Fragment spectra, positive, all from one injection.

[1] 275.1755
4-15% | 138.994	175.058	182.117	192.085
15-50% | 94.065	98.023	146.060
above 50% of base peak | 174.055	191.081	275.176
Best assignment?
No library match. Tentative formulas, best first: C16H23N2O2+ 0.73. If right, neutral C16H22N2O2, [M+H]+. Assuming C16H23N2O2+: main product ions: 191.081 C10H11N2O2+, 182.117 C10H16NO2+, 174.055 C10H8NO2+, 146.060 C9H8NO+, 98.023 C4H4NO2+, 94.065 C6H8N+. Retention time: 7.6 min.

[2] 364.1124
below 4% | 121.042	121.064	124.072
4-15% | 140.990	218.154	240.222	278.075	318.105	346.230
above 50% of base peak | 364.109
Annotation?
Ion formula probably C19H21ClNO4+. What was isolated is the M+2 isotope of that ion. Retention time: 7.6 min.

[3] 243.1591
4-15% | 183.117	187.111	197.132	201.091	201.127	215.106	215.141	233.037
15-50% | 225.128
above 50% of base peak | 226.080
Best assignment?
Composition C13H23O4+; not identified further. A better scan would help confirm this. Retention time: 7.8 min.

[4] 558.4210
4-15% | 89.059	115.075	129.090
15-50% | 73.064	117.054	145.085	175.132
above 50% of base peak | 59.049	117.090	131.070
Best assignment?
[M+NH4]+ of C27H56O10; best candidate, uncertain: PPG (9), CC(O)COC(C)COC(C)COC(C)COC(C)COC(C)COC(C)COC(C)COC(C)CO. Class: Organooxygen compounds. A better scan would help confirm this. Retention time: 7.7 min.
Assigned peaks: 175.132 C9H19O3+; 145.085 C7H13O3+; 131.070 C6H11O3+; 129.090 C7H13O2+; 117.090 C6H13O2+; 117.054 C5H9O3+; 115.075 C6H11O2+; 89.059 C4H9O2+; 73.064 C4H9O+; 59.049 C3H7O+
Possible structures for C27H56O10 [M+NH4]+ (probability): 0.65 PPG (9), CC(O)COC(C)COC(C)COC(C)COC(C)COC(C)COC(C)COC(C)COC(C)CO; 0.35 other

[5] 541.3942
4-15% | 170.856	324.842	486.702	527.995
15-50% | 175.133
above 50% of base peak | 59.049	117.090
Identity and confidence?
[M+H]+ of C27H56O10, probably PPG (9), CC(O)COC(C)COC(C)COC(C)COC(C)COC(C)COC(C)COC(C)COC(C)CO. Retention time: 7.7 min.
Assigned peaks: 175.133 C9H19O3+; 117.090 C6H13O2+; 59.049 C3H7O+
Possible structures for C27H56O10 [M+H]+ (probability): 0.90 PPG (9), CC(O)COC(C)COC(C)COC(C)COC(C)COC(C)COC(C)COC(C)COC(C)CO; 0.10 other

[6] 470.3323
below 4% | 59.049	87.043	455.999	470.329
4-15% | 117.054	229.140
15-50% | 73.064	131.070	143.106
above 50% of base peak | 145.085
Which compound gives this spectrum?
Likely formula C22H44O9 ([M+NH4]+, ion C22H48NO9+). Retention time: 7.8 min.
Assigned peaks: 470.329 C22H48NO9+ (precursor); 145.085 C7H13O3+; 143.106 C8H15O2+; 131.070 C6H11O3+; 117.054 C5H9O3+; 73.064 C4H9O+
Possible structures for C22H44O9 [M+NH4]+ (probability): 0.13 CCOC(=O)CCOCCOCCOCCOCCOCCOCCOCC(C)CC; 0.05 CCCCCOCCOCCOCCOCCOCCOCCOCCC(=O)OCC; 0.82 other

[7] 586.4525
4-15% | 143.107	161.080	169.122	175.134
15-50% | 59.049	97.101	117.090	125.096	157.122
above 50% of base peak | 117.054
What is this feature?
Likely formula C29H60O10 ([M+NH4]+, ion C29H64NO10+). A better scan would help confirm this. Retention time: 7.8 min.
Assigned peaks: 161.080 C7H13O4+; 157.122 C9H17O2+; 143.107 C8H15O2+; 125.096 C8H13O+; 117.090 C6H13O2+; 117.054 C5H9O3+; 97.101 C7H13+; 59.049 C3H7O+
Possible structures for C29H60O10 [M+NH4]+ (probability): 0.06 CCOC(C)COC(C)COC(C)COC(C)COC(C)COC(C)COC(C)COC(C)COC(C)CO; 0.04 CCOCC(C)OCC(C)OCC(C)OCC(C)OCC(C)OCC(C)OCC(C)OCC(C)OCC(C)O; 0.90 other

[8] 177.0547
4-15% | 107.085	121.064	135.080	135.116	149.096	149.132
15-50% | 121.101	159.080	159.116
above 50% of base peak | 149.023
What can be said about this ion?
Composition C10H9O3+; not identified further. Retention time: 7.8 min.

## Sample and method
Source given for the study: environmental samples
Acquired on: LTQ Orbitrap Elite
Study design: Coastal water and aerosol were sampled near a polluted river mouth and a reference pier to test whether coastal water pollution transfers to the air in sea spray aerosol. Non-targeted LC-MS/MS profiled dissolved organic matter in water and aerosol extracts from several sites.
Sample: site: Tijuana River; material: seawater or river water; latitude and longitude as deposited: 32.55 N, 117.08 W; extract: PPL solid-phase extraction; method: LC-MS/MS positive mode, LTQ Orbitrap Elite; setting: river water (Tijuana River)
Study: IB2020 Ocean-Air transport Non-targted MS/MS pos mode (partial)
